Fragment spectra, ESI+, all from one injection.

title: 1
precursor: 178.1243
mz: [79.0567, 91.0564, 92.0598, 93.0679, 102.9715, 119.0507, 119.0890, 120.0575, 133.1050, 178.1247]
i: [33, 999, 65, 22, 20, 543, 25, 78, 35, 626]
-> Ion formula C11H16NO+; adduct and structure open. A better scan would help confirm this. Retention time: 16 s.

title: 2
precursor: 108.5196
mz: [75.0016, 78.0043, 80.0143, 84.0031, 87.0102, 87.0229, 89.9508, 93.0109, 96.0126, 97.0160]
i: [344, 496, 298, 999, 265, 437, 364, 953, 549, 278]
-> No confident match or formula. Retention time: 25 s.

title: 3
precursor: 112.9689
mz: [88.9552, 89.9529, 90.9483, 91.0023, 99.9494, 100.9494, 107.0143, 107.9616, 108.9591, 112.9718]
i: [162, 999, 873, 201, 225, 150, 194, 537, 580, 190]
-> Likely inorganic or metal-containing ion. Confidence 0.80. Retention time: 25 s.

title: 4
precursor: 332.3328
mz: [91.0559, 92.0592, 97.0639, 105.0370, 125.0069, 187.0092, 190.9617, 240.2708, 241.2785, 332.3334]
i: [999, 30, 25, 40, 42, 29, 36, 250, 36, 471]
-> [M]+ of C23H42N; probably Benzyl-dimethyl-tetradecylammonium, CCCCCCCCCCCCCC[N+](C)(C)Cc1ccccc1 or a near isomer. A better scan would help confirm this. Confidence 0.70. Retention time: 26 s.
Ranked candidates for C23H42N [M]+: Benzyl-dimethyl-tetradecylammonium, CCCCCCCCCCCCCC[N+](C)(C)Cc1ccccc1: 25%; not listed: 75%
Fragment ions: 91.0559 C7H7+; 240.2708 C16H34N+ (loss of C7H8); 332.3334 C23H42N+ (precursor)

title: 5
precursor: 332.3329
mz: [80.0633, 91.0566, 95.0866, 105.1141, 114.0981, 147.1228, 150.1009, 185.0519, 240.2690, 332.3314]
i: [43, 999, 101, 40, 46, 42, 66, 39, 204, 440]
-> Tentative composition C23H42N+. Some main peaks are unassigned, so the spectrum may be mixed. Retention time: 27 s.

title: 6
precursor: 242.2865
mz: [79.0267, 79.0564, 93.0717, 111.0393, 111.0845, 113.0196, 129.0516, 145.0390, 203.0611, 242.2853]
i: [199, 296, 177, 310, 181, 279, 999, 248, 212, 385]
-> No confident match or formula. Retention time: 29 s.

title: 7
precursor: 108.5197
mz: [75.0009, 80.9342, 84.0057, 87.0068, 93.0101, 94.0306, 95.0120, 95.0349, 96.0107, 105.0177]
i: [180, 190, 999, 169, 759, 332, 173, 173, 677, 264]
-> Not annotated. Retention time: 29 s.

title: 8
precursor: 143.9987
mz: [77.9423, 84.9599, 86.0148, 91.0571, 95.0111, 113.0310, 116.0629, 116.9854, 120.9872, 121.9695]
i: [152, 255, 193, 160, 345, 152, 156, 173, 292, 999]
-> Likely inorganic or metal-containing ion. A better scan would help confirm this. Confidence 0.78. Retention time: 30 s.

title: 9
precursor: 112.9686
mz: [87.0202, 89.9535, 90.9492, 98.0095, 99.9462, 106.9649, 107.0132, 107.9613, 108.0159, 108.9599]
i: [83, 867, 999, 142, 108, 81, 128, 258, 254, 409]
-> Likely inorganic or metal-containing ion. Confidence 0.80. Retention time: 31 s.

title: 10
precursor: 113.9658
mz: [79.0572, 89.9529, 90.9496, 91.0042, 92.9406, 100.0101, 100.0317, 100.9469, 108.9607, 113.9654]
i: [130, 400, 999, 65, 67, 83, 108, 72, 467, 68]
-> Reads as iron adduct ion (FeC2H4NO+). Confidence 0.96. Retention time: 31 s.

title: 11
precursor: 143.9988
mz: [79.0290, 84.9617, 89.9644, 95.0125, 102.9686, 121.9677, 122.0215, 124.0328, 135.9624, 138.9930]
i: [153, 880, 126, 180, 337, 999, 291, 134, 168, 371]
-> Likely inorganic or metal-containing ion. A better scan would help confirm this. Confidence 0.55. Retention time: 32 s.

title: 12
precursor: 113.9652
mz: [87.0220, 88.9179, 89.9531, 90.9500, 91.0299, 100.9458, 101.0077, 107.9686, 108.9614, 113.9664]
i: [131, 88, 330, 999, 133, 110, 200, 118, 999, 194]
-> Reads as iron adduct ion (FeC2H4NO+). A better scan would help confirm this. Confidence 0.94. Retention time: 34 s.

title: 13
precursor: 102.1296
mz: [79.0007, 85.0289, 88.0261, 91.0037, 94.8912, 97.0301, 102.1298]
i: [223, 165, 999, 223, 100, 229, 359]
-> Not annotated. Retention time: 34 s.

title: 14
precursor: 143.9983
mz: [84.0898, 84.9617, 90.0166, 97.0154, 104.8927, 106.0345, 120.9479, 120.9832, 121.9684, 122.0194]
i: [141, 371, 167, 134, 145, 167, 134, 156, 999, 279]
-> Likely inorganic or metal-containing ion. A better scan would help confirm this. Confidence 0.55. Retention time: 35 s.

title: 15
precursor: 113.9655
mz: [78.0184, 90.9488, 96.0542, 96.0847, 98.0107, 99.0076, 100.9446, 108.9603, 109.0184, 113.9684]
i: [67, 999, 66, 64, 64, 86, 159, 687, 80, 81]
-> Reads as iron adduct ion (FeC2H4NO+). Confidence 0.96. Retention time: 35 s.

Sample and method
Organisms in the study include: Mus musculus, Trypanosoma cruzi
Mass spectrometer: maXis
Study: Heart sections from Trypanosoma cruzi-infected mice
